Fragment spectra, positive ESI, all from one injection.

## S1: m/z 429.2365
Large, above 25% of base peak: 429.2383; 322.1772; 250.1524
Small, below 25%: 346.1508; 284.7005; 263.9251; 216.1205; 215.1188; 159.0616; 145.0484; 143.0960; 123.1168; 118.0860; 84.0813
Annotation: Small ions: 123.1168 C9H15+, 118.0860 C5H12NO2+, 84.0813 C5H10N+. tR 4.0 min.

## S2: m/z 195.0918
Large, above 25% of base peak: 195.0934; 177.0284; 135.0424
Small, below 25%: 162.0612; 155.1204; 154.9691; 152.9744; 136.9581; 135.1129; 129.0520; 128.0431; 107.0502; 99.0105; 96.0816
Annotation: Small ions: 135.1129 C5H15N2O2+. tR 4.3 min.

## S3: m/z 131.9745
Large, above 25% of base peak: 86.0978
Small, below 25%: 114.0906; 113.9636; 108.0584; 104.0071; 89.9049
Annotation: Likely iron adduct ion: FeC2H6NO2+. This scan alone may not settle the call. (p = 0.93). tR 4.3 min.

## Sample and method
Acquired on: maXis 4G
Run details: run type: blank
Dataset: Nobel twin study blood plasma
